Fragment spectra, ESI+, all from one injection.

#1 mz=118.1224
[44.050, 74] <C2H6N+ loss of C4H10O>
[45.034, 53] <C2H5O+ loss of C4H11N>
[58.066, 689] <C3H8N+ loss of C3H8O>
[59.073, 1000]
[72.081, 109] <C4H10N+ loss of C2H6O>
[74.097, 60] <C4H12N+ loss of C2H4O>
[118.122, 55] <C6H16NO+ precursor>
-> [M+H]+ of C6H15NO, probably N,N-Diethylethanolamine, CCN(CC)CCO. Confidence 0.80.
Possible structures for C6H15NO [M+H]+ (probability): N,N-Diethylethanolamine, CCN(CC)CCO, p=0.80; something else, p=0.20

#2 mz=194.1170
[58.065, 209] <C3H8N+>
[107.048, 90] <C7H7O+ loss of C4H9NO>
[135.043, 1000] <C8H7O2+ loss of C3H9N>
[148.111, 129] <C10H14N+ loss of CH2O2>
[194.113, 252]
-> [M]+ of C11H16NO2; best candidate, uncertain: (4-carboxyphenyl)methyl-trimethylazanium, C[N+](C)(C)Cc1ccc(C(=O)O)cc1. Confidence 0.57.
Possible structures for C11H16NO2 [M]+ (probability): (4-carboxyphenyl)methyl-trimethylazanium, C[N+](C)(C)Cc1ccc(C(=O)O)cc1, p=0.57; (3-carboxyphenyl)methyl-trimethylazanium, C[N+](C)(C)Cc1cccc(C(=O)O)c1, p=0.06; something else, p=0.37

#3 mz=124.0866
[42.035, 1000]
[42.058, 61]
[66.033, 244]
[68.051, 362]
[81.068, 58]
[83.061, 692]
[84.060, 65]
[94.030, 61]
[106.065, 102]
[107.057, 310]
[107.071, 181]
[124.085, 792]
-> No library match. No confident formula. By mass alone: 83.061 C4H7N2+.

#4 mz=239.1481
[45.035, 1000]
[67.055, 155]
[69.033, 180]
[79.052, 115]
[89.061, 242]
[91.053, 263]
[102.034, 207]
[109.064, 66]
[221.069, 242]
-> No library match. No confident formula. By mass alone: 67.055 C5H7+.

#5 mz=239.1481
[41.039, 244] <C3H5+>
[45.034, 1000] <C2H5O+>
[67.054, 250] <C5H7+>
[81.068, 196]
[89.061, 578] <C4H9O2+ (*CCOCCO)>
[109.075, 294]
[112.114, 152]
[121.064, 192] <C8H9O+>
-> [M+H]+ of C10H22O6, probably pentaethylene glycol, OCCOCCOCCOCCOCCO. Class: Organooxygen compounds. Confidence 0.75.
Possible structures for C10H22O6 [M+H]+ (probability): pentaethylene glycol, OCCOCCOCCOCCOCCO, p=0.75; something else, p=0.25

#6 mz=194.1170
[58.064, 394] <C3H8N+>
[83.976, 76]
[134.890, 46]
[135.043, 1000] <C8H7O2+ loss of C3H9N>
[176.137, 57]
[194.115, 210] <C11H16NO2+ precursor>
-> [M]+ of C11H16NO2; best candidate, uncertain: (4-carboxyphenyl)methyl-trimethylazanium, C[N+](C)(C)Cc1ccc(C(=O)O)cc1. Confidence 0.57.
Possible structures for C11H16NO2 [M]+ (probability): (4-carboxyphenyl)methyl-trimethylazanium, C[N+](C)(C)Cc1ccc(C(=O)O)cc1, p=0.57; (3-carboxyphenyl)methyl-trimethylazanium, C[N+](C)(C)Cc1cccc(C(=O)O)c1, p=0.06; something else, p=0.37

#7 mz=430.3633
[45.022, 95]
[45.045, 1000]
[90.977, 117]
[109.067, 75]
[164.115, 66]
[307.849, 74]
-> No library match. Candidate ion formulas, none certain: C23H48N3O4+ (score 0.27, explains 53%).

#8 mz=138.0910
[94.064, 94]
[106.063, 153]
[120.080, 290] <C8H10N+ loss of H2O>
[121.088, 438] <C8H11N+•>
[123.062, 41]
[138.091, 1000] <C8H12NO+ precursor>
-> Likely formula C8H11NO ([M+H]+, ion C8H12NO+). Confidence 0.84.

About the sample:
Organism or sample type: Homo sapiens
MS platform: 6545 Q-TOF LC/MS
Project: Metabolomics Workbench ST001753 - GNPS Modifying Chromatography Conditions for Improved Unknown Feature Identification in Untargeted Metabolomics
Tags: GNPS
MassIVE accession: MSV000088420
